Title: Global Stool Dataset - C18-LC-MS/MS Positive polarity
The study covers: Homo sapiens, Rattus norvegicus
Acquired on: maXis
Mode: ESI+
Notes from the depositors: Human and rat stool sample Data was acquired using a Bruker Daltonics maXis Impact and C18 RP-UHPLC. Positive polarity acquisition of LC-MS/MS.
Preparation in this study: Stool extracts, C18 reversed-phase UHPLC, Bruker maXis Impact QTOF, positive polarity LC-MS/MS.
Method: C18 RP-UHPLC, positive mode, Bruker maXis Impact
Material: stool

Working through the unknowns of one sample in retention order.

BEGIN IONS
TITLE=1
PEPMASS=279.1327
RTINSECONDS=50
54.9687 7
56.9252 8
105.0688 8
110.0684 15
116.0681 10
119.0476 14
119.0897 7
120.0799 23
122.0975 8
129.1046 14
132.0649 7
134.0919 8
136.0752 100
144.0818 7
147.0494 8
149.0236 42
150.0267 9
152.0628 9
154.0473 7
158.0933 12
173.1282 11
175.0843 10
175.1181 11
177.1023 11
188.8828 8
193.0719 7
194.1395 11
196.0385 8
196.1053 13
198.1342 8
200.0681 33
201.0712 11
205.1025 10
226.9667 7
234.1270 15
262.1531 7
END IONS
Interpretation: Likely formula C14H18N2O4 ([M+H]+, ion C14H19N2O4+). A better scan would help confirm this.
Assigned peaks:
- m/z 194.1395 C11H18N2O+•
- m/z 177.1023 C10H13N2O+
- m/z 149.0236 C8H5O3+
- m/z 136.0752 C8H10NO+
- m/z 132.0649 C5H10NO3+
- m/z 120.0799 C8H10N+
- m/z 119.0476 C8H7O+
- m/z 105.0688 C8H9+

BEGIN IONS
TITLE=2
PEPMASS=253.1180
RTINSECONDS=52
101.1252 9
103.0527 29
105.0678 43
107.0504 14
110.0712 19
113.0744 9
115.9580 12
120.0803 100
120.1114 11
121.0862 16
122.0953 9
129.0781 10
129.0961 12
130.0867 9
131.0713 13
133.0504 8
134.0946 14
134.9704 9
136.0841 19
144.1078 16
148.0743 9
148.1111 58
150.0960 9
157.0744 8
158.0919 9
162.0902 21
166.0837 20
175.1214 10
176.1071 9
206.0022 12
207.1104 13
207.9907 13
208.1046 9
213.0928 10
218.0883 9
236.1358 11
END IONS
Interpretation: Likely formula C12H16N2O4 ([M+H]+, ion C12H17N2O4+).
Assigned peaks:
- m/z 176.1071 C11H14NO+ (loss of CH3NO3)
- m/z 175.1214 C11H15N2+ (loss of CH2O4)
- m/z 162.0902 C10H12NO+ (loss of C2H5NO3)
- m/z 157.0744 C10H9N2+ (loss of C2H8O4)
- m/z 148.1111 C10H14N+
- m/z 148.0743 C9H10NO+
- m/z 131.0713 C9H9N+•
- m/z 130.0867 C6H12NO2+
- m/z 122.0953 C8H12N+
- m/z 120.0803 C8H10N+
- m/z 103.0527 C8H7+

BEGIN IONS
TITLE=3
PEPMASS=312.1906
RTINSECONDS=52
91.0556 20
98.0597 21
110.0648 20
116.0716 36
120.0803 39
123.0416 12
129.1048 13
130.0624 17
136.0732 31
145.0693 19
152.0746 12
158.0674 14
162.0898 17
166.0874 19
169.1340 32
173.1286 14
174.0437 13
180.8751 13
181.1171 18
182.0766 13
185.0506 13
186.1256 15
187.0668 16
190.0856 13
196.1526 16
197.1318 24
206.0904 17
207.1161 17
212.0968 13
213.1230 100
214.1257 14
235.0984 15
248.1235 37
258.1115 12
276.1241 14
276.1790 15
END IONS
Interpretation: [M+H]+ of C15H25N3O4; a weak lead is Val-pro-pro, CC(C)C(N)C(=O)N1CCCC1C(=O)N1CCCC1C(=O)O or something close to it.

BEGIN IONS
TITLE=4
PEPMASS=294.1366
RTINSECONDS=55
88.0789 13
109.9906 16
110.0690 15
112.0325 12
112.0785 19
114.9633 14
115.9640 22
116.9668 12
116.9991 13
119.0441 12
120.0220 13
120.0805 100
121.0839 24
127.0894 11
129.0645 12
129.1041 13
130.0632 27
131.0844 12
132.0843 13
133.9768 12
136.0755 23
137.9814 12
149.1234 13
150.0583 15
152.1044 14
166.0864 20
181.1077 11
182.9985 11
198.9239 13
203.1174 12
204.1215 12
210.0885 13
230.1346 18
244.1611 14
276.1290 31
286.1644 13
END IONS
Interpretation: Mass differences fit C6H10O5 to 132.0843. Low-mass fragments fit 136.0755 C8H10NO+, 131.0844 C10H11+, 120.0805 C8H10N+.

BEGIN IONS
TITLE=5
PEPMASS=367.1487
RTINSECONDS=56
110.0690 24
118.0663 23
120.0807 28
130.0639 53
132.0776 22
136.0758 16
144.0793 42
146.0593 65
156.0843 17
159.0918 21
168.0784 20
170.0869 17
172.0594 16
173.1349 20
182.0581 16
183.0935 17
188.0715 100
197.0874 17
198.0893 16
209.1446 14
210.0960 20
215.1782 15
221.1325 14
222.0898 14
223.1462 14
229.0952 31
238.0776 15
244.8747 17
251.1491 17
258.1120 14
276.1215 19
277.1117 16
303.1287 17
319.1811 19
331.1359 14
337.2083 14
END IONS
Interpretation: Composition C17H23N2O7+; not identified further.
Assigned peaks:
- m/z 303.1287 C13H21NO7+•
- m/z 276.1215 C15H18NO4+ (loss of C2H5NO3)
- m/z 258.1120 C15H16NO3+
- m/z 229.0952 C13H13N2O2+
- m/z 222.0898 C15H12NO+
- m/z 210.0960 C7H16NO6+
- m/z 198.0893 C13H12NO+
- m/z 182.0581 C12H8NO+
- m/z 172.0594 C7H10NO4+
- m/z 168.0784 C9H12O3+•
- m/z 159.0918 C10H11N2+
- m/z 146.0593 C9H8NO+
- m/z 144.0793 C10H10N+
- m/z 136.0758 C8H10NO+
- m/z 130.0639 C9H8N+
- m/z 120.0807 C8H10N+

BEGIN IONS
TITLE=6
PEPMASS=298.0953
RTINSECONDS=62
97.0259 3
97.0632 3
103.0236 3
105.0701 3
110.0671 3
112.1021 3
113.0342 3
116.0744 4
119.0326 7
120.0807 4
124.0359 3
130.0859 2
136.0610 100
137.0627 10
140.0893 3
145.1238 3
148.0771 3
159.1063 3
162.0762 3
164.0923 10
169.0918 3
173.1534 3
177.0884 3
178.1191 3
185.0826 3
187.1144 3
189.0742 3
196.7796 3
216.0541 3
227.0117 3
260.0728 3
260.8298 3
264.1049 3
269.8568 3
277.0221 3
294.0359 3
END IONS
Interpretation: [M+H]+ of C11H15N5O3S; probably 5'-methylthioadenosine, CSCC1OC(n2cnc3c(N)ncnc32)C(O)C1O or a near isomer.
Assigned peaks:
- m/z 164.0923 C7H10N5+
- m/z 136.0610 C5H6N5+
Possible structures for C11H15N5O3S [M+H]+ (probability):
- 0.48 5'-methylthioadenosine, CSCC1OC(n2cnc3c(N)ncnc32)C(O)C1O
- 0.52 other

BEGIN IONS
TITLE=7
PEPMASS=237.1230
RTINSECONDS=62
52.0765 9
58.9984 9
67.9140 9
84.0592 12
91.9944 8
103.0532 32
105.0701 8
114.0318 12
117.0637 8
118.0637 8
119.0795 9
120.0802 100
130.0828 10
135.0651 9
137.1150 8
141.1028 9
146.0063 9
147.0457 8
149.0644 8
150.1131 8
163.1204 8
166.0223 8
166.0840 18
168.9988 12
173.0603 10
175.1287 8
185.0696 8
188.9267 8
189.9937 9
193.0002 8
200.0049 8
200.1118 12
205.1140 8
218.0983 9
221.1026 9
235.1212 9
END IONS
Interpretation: Likely formula C12H16N2O3 ([M+H]+, ion C12H17N2O3+).
Assigned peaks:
- m/z 185.0696 C11H9N2O+ (loss of CH8O2)
- m/z 141.1028 C7H13N2O+ (loss of C5H4O2)
- m/z 120.0802 C8H10N+
- m/z 118.0637 C8H8N+
- m/z 105.0701 C8H9+
- m/z 103.0532 C8H7+
Possible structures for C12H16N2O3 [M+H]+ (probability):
- 0.16 beta-Ala-Phe, NCCC(=O)NC(Cc1ccccc1)C(=O)O
- 0.04 Ala-phe, CC(N)C(=O)NC(Cc1ccccc1)C(=O)O
- 0.80 other

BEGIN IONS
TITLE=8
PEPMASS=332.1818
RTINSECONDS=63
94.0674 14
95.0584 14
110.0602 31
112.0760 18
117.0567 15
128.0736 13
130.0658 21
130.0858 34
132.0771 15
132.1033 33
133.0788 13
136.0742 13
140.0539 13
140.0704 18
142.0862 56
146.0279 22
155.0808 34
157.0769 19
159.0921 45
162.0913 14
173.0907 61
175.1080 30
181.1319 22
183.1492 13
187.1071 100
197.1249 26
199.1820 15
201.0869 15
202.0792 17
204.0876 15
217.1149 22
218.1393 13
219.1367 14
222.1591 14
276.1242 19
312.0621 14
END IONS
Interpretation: Likely formula C14H25N3O6 ([M+H]+, ion C14H26N3O6+). A better scan would help confirm this.
Assigned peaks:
- m/z 222.1591 C12H20N3O+
- m/z 219.1367 C12H17N3O+•
- m/z 218.1393 C10H20NO4+
- m/z 204.0876 C11H12N2O2+•
- m/z 201.0869 C8H13N2O4+
- m/z 187.1071 C8H15N2O3+
- m/z 183.1492 C10H19N2O+
- m/z 181.1319 C10H17N2O+
- m/z 175.1080 C7H15N2O3+
- m/z 173.0907 C7H13N2O3+
- m/z 162.0913 C10H12NO+
- m/z 159.0921 C10H11N2+
- m/z 155.0808 C7H11N2O2+
- m/z 142.0862 C7H12NO2+
- m/z 140.0704 C7H10NO2+
- m/z 140.0539 C3H10NO5+
- m/z 136.0742 C8H10NO+
- m/z 132.0771 C4H10N3O2+
- m/z 130.0858 C6H12NO2+
- m/z 117.0567 C8H7N+•
- m/z 112.0760 C6H10NO+
- m/z 110.0602 C6H8NO+

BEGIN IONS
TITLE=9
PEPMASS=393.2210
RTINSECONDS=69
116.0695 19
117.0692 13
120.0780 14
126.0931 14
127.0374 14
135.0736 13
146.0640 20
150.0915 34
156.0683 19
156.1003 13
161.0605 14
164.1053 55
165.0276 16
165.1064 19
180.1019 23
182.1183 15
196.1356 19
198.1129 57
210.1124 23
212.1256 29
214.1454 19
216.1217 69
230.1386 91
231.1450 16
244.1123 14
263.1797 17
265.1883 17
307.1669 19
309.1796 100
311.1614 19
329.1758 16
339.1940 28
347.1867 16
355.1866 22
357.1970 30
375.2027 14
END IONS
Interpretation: Likely formula C17H32N2O8 ([M+H]+, ion C17H33N2O8+). Likely class: Carboxylic acids and derivatives. A better scan would help confirm this.
Assigned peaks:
- m/z 309.1796 C16H25N2O4+ (loss of CH8O4)
- m/z 265.1883 C15H25N2O2+
- m/z 230.1386 C11H20NO4+
- m/z 216.1217 C10H18NO4+
- m/z 214.1454 C14H18N2+•
- m/z 210.1124 C11H16NO3+
- m/z 198.1129 C10H16NO3+
- m/z 180.1019 C10H14NO2+
- m/z 164.1053 C10H14NO+
- m/z 156.1003 C8H14NO2+
- m/z 156.0683 C10H8N2+•
- m/z 150.0915 C9H12NO+
- m/z 127.0374 C6H7O3+
- m/z 117.0692 C9H9+
- m/z 116.0695 C5H10NO2+

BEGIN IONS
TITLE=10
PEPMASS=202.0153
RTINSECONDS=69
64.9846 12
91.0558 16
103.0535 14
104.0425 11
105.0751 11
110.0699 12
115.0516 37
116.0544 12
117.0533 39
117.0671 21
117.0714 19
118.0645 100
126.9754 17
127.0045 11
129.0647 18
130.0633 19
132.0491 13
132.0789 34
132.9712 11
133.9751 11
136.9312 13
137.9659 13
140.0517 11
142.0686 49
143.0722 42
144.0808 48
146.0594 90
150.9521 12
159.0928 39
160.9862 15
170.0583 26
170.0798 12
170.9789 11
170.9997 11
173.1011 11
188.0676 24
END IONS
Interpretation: Not annotated.

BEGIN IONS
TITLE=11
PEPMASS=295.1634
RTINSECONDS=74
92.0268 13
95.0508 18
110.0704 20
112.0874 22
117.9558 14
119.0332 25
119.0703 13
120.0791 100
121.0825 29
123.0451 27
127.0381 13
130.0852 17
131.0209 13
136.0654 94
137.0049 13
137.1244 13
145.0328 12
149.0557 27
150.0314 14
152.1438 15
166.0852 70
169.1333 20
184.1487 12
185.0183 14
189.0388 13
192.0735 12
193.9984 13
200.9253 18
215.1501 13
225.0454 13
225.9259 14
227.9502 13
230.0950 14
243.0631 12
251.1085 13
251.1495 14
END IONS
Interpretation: Best ion formula, uncertain: C15H23N2O4+. A better scan would help confirm this.

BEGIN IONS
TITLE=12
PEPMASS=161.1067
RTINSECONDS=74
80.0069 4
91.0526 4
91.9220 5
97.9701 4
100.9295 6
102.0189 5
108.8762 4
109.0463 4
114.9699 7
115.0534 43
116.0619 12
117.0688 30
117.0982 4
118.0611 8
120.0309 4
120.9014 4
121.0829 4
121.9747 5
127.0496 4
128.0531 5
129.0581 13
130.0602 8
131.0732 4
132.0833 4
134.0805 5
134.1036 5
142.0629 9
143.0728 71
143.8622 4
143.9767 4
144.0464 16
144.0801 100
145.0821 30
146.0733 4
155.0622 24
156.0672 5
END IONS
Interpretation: Likely Tryptamine, NCCc1c[nH]c2ccccc12 (C10H12N2, [M+H]+). Likely class: Indoles and derivatives. A better scan would help confirm this.
Assigned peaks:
- m/z 144.0801 C10H10N+ (loss of NH3)
- m/z 143.0728 C10H9N+•
- m/z 117.0688 C9H9+ (loss of CH4N2)
- m/z 116.0619 C9H8+•
- m/z 115.0534 C9H7+ (loss of CH6N2)
Possible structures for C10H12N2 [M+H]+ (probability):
- 0.78 Tryptamine, NCCc1c[nH]c2ccccc12
- 0.22 other

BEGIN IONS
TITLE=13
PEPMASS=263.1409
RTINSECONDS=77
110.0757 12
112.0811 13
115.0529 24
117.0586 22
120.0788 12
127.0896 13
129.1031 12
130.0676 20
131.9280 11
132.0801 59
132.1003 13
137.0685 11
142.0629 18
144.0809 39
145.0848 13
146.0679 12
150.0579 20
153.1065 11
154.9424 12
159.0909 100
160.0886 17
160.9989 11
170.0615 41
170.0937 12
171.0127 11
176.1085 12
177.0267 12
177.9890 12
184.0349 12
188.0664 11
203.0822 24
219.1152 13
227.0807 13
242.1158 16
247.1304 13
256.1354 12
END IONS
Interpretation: Low-mass fragments fit 144.0809 C10H10N+.

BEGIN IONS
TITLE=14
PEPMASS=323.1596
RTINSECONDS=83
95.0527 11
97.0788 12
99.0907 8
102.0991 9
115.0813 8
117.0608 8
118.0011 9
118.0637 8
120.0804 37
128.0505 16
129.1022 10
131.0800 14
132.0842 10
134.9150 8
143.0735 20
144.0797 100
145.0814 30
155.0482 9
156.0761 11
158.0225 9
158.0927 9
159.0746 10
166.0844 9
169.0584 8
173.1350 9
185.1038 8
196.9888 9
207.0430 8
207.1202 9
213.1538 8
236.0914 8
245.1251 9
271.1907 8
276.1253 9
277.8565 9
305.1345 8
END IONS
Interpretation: Best ion formula, uncertain: C16H23N2O5+.
Assigned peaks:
- m/z 236.0914 C12H14NO4+ (loss of C4H9NO)
- m/z 166.0844 C9H12NO2+
- m/z 159.0746 C6H11N2O3+
- m/z 155.0482 C11H7O+
- m/z 144.0797 C10H10N+
- m/z 143.0735 C10H9N+•
- m/z 131.0800 C5H11N2O2+
- m/z 129.1022 C6H13N2O+
- m/z 120.0804 C8H10N+
- m/z 118.0637 C8H8N+
- m/z 99.0907 C5H11N2+

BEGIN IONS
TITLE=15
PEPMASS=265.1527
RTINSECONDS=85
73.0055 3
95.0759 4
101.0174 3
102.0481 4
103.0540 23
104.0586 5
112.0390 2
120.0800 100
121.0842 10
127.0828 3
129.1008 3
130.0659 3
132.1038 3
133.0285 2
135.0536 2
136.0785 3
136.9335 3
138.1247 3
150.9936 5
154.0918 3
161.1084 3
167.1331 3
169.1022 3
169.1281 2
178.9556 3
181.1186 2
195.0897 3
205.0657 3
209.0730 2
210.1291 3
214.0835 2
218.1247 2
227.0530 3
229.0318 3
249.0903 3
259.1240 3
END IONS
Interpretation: Likely formula C14H20N2O3 ([M+H]+, ion C14H21N2O3+). Likely class: Carboxylic acids and derivatives.
Assigned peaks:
- m/z 120.0800 C8H10N+
- m/z 103.0540 C8H7+

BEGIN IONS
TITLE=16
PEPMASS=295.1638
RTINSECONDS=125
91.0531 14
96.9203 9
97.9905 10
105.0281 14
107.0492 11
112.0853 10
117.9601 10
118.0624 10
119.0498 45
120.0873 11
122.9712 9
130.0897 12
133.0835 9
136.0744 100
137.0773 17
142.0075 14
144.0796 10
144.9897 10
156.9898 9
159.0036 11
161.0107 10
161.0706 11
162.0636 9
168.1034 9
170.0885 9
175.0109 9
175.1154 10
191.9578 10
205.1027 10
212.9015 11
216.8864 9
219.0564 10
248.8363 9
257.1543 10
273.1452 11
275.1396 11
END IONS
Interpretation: Best ion formula, uncertain: C15H23N2O4+.
Assigned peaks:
- m/z 161.0706 C9H9N2O+
- m/z 144.0796 C10H10N+
- m/z 136.0744 C8H10NO+
- m/z 119.0498 C8H7O+
- m/z 107.0492 C7H7O+
- m/z 105.0281 C2H5N2O3+
- m/z 91.0531 C7H7+
